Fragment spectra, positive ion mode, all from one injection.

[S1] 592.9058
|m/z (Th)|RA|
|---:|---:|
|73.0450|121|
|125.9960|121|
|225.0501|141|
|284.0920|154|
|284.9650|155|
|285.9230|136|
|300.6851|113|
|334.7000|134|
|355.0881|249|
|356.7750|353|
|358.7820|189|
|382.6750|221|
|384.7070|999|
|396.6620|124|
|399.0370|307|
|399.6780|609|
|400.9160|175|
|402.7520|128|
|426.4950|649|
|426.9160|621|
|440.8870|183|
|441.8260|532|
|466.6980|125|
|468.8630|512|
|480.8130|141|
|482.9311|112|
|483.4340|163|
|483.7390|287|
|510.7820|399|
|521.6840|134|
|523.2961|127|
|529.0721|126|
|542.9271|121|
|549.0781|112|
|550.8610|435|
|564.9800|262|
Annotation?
Reads as inorganic or metal-containing ion. Confidence 0.65. Observed at 55.0 min.

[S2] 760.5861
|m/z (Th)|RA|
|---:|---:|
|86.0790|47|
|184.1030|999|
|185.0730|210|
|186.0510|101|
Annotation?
Ion formula C42H83NO8P+; adduct and structure open. A better scan would help confirm this. Some main peaks are unassigned, so the spectrum may be mixed. Observed at 54.9 min.

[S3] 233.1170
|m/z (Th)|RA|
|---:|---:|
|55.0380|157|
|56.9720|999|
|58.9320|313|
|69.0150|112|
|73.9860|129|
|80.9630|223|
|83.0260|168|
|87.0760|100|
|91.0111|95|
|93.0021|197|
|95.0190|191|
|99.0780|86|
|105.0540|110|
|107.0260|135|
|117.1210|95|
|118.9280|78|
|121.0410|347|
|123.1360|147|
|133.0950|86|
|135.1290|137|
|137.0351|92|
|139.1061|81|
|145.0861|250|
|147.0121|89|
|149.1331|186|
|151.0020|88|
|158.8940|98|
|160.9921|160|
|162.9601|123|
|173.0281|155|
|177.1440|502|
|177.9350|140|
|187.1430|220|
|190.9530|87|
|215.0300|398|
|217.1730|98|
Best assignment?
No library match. No formula scored well. Observed at 54.9 min.

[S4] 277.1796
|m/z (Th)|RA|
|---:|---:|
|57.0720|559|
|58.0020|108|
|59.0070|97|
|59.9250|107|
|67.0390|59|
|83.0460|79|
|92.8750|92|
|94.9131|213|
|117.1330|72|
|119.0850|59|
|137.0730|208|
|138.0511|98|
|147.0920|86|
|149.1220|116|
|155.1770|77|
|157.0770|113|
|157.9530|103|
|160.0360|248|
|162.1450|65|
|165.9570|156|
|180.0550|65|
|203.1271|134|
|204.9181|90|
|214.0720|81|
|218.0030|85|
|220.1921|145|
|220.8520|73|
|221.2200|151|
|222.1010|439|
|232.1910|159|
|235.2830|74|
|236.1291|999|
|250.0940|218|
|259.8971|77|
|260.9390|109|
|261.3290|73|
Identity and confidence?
Tentative composition C17H25O3+. May be an in-source fragment. Some main peaks are unassigned, so the spectrum may be mixed. Observed at 55.0 min.

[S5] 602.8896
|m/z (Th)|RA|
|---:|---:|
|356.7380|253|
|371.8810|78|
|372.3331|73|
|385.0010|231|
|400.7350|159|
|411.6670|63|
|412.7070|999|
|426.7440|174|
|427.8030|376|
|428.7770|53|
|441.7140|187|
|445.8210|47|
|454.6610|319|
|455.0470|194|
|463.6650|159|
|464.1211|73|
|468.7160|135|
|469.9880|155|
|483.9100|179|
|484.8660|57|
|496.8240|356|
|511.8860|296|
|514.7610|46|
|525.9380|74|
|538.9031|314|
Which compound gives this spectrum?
Reads as inorganic or metal-containing ion. Confidence 0.65. Observed at 54.9 min.

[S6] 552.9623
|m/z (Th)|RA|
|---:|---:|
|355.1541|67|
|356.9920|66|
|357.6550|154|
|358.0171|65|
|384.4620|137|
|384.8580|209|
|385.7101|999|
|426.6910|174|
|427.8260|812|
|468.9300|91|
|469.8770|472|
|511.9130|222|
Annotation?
Reads as inorganic or metal-containing ion. Confidence 0.65. Observed at 54.9 min.

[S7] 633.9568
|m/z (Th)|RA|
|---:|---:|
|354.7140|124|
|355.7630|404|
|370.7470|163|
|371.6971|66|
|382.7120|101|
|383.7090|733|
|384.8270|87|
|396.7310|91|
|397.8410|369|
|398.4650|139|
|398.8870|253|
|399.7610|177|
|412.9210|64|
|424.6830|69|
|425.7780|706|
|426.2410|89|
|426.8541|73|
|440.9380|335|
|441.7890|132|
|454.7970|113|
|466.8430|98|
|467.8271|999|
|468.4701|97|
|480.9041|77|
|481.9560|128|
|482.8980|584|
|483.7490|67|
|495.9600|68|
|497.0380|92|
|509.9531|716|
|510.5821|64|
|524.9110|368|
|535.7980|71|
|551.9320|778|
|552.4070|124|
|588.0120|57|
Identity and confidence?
Reads as inorganic or metal-containing ion. Confidence 0.65. Observed at 54.9 min.

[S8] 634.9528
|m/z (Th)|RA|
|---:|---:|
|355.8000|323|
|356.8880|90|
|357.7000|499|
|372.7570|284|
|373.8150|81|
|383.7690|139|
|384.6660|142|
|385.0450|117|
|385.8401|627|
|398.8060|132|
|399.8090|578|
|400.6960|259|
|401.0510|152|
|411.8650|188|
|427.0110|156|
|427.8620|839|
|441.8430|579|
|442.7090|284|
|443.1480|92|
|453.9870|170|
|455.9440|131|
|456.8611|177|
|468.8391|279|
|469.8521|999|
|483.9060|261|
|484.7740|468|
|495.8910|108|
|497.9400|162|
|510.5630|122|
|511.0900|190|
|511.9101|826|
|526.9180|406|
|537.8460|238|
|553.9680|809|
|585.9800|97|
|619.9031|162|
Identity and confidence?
Reads as inorganic or metal-containing ion. Confidence 0.65. Observed at 54.9 min.

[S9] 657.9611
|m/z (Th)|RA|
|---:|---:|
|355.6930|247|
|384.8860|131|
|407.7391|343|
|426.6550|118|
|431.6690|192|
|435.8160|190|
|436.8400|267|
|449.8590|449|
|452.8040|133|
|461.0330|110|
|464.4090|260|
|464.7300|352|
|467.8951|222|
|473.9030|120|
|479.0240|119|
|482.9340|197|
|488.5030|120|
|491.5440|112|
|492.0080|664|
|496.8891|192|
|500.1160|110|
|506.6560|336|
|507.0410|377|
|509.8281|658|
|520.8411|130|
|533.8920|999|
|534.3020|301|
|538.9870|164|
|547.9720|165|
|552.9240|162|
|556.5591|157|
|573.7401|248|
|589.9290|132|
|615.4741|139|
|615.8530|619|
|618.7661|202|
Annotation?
Reads as inorganic or metal-containing ion. Confidence 0.65. Observed at 55.0 min.

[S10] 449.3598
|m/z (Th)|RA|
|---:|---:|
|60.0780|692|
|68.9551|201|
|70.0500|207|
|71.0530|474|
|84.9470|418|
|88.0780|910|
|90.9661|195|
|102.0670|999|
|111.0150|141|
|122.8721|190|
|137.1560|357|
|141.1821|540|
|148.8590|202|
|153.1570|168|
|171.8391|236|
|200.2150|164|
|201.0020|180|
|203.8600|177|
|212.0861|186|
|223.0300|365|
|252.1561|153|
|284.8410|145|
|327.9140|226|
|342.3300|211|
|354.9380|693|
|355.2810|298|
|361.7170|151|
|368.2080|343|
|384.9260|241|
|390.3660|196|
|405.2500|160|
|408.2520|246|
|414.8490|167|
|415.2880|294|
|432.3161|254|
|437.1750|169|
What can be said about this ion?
Tentative composition C26H50NaO4+. Another ion of the same compound would help confirm this. Some main peaks are unassigned, so the spectrum may be mixed. Observed at 54.9 min.

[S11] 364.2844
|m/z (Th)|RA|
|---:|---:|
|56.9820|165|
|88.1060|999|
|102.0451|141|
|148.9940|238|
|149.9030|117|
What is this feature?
Ion formula C22H38NO3+; adduct and structure open. A better scan would help confirm this. Some main peaks are unassigned, so the spectrum may be mixed. Observed at 54.9 min.

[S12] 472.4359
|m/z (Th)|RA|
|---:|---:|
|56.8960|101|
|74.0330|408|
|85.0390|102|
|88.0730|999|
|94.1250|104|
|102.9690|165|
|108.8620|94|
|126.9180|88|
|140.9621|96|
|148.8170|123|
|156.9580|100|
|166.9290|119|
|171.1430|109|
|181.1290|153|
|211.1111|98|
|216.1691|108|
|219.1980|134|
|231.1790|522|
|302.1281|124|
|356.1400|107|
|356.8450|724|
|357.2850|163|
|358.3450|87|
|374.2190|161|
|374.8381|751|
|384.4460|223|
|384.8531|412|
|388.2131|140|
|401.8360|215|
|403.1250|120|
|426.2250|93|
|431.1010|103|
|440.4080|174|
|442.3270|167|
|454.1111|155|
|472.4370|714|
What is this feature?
Tentative composition C28H58NO4+. Some main peaks are unassigned, so the spectrum may be mixed. Observed at 54.9 min.

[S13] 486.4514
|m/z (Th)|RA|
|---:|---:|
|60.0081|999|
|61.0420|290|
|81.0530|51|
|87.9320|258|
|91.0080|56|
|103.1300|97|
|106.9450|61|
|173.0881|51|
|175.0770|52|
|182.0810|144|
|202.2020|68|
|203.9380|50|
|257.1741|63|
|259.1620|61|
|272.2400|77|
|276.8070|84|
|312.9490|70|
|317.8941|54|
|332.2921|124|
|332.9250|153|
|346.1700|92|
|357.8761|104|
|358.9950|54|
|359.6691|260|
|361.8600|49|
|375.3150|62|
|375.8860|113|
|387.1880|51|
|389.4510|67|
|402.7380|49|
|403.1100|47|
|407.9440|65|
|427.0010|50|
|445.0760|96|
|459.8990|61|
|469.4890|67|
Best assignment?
Tentative composition C29H60NO4+. Observed at 54.9 min.

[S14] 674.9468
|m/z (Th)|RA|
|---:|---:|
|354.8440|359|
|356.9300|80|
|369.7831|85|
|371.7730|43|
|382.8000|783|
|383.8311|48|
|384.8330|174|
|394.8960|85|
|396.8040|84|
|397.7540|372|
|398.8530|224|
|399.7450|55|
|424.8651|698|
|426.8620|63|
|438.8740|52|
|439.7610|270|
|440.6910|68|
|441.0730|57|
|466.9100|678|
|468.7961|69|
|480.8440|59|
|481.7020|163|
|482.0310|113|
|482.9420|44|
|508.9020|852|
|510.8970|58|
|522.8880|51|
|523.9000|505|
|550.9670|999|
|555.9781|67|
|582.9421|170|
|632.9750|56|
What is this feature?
Reads as inorganic or metal-containing ion. Confidence 0.65. Observed at 54.9 min.

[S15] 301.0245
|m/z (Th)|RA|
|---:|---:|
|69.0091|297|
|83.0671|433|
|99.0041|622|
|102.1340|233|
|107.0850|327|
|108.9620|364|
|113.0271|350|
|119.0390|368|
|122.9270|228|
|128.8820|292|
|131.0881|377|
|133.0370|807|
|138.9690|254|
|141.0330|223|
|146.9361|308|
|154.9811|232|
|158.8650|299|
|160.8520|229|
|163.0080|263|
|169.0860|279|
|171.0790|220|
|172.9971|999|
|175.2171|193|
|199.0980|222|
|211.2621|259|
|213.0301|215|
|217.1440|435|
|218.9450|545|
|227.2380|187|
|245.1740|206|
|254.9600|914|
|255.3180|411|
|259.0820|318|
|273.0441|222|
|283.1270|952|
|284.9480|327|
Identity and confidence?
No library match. No formula scored well. Observed at 54.9 min.

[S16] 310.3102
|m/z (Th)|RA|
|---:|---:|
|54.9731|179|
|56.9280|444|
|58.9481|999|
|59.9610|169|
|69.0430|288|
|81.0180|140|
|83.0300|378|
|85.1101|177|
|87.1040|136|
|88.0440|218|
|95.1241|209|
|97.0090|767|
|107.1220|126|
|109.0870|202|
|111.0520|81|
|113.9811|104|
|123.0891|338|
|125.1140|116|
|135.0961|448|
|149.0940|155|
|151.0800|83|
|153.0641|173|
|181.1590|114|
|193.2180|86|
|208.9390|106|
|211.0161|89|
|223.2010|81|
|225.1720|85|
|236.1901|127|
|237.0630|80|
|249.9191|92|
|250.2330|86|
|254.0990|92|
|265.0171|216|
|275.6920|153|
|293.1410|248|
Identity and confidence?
Tentative composition C20H40NO+. Some main peaks are unassigned, so the spectrum may be mixed. Observed at 54.9 min.

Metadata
Organism or sample type: Homo sapiens
Acquired on: Orbitrap Eclipse
Method: MS/MS in quadrupole linear ion trap
Material: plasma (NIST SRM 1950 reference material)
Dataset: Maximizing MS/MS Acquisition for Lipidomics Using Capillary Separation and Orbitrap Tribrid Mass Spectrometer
